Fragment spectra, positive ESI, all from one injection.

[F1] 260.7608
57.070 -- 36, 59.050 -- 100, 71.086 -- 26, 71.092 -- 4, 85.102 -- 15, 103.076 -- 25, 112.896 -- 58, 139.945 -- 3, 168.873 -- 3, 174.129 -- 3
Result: No annotation. The spectrum may be mixed. Elutes at 1244 s. CE 35.

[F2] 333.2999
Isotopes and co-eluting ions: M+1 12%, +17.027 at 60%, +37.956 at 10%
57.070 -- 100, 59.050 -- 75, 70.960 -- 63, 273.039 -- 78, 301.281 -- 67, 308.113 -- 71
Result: Tentative composition C19H41O4+. This scan alone may not settle the call. Some main peaks are unassigned, so the spectrum may be mixed. Elutes at 1244 s. CE 35.

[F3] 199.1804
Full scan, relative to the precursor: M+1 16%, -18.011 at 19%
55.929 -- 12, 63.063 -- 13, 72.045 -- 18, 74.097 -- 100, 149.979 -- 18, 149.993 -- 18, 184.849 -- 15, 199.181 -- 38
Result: Tentative composition C11H23N2O+. Confidence 0.71. Elutes at 1244 s. CE 35.
Peak formulas, by exact mass: 199.181 = C11H23N2O+ precursor | 74.097 = C4H12N+ | 72.045 = C3H6NO+

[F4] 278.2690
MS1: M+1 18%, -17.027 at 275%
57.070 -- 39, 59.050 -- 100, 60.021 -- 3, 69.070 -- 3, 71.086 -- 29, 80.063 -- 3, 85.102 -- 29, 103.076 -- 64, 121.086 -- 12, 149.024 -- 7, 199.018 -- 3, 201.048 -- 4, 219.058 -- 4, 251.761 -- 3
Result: Tentatively 1-[2-(2-methoxyethoxy)ethoxy]decane, CCCCCCCCCCOCCOCCOC or a related isomer (C15H32O3, [M+NH4]+). Likely class: Organooxygen compounds. Confidence 0.52. Elutes at 1245 s. CE 35.
Peak formulas, by exact mass: 121.086 = C5H13O3+ | 103.076 = C5H11O2+ | 85.102 = C6H13+ | 71.086 = C5H11+ | 59.050 = C3H7O+ | 57.070 = C4H9+
Possible structures for C15H32O3 [M+NH4]+ (probability): 1-[2-(2-methoxyethoxy)ethoxy]decane, CCCCCCCCCCOCCOCCOC 52% | 2-(1-decoxypropan-2-yloxy)ethanol, CCCCCCCCCCOCC(C)OCCO 4% | not listed 44%

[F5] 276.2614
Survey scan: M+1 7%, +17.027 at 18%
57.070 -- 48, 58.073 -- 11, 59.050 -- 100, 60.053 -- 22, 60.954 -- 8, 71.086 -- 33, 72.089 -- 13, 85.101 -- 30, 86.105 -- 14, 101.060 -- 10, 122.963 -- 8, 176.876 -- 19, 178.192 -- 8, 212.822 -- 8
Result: Likely formula C16H34O3 ([M+H]+, ion C16H35O3+). What was isolated is the M+1 isotope of that ion. Confidence 0.91. Elutes at 1245 s. CE 35.

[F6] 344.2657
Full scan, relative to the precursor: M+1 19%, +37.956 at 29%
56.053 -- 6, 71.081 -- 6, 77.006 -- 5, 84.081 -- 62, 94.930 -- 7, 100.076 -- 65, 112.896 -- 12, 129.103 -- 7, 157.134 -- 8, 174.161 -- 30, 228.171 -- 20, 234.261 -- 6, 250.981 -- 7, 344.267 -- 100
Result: Unknown. Elutes at 1245 s. CE 35.

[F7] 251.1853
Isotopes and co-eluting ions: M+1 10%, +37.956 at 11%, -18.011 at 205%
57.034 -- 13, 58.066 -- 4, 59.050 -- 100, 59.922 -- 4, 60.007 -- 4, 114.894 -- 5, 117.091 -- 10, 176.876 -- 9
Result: [M+H]+ of C12H26O5; best candidate, uncertain: Tetrapropylene glycol, CC(O)COC(C)COC(C)COC(C)CO. Likely class: Organooxygen compounds. Confidence 0.53. Elutes at 1246 s. CE 35.
Peak formulas, by exact mass: 117.091 = C6H13O2+ | 59.050 = C3H7O+ | 57.034 = C3H5O+
Possible structures for C12H26O5 [M+H]+ (probability): Tetrapropylene glycol, CC(O)COC(C)COC(C)COC(C)CO 53% | CC(O)COC(C)COCC(C)OCC(C)O 6% | 1-[2-[2-(2-hydroxypropoxy)propoxy]propoxy]propan-2-ol, CC(O)COCC(C)OCC(C)OCC(C)O 5% | CC(O)COCC(C)OC(C)COCC(C)O 5% | 3-[3-[3-(3-hydroxypropoxy)propoxy]propoxy]propan-1-ol, OCCCOCCCOCCCOCCCO 5% | not listed 26%

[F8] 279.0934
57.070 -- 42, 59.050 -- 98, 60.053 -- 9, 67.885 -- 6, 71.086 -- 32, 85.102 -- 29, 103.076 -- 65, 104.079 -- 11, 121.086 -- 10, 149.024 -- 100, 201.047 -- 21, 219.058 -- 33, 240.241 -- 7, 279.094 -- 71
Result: Tentative composition C18H16OP+. The spectrum may be mixed. Elutes at 1246 s. CE 35.

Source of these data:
Sample origin: Vibrio cholerae
Mass spectrometer: Thermo Fusion Orbitrap
Strain: N16961 background
Material: bacterial cells
Method: hilic pos
Sample: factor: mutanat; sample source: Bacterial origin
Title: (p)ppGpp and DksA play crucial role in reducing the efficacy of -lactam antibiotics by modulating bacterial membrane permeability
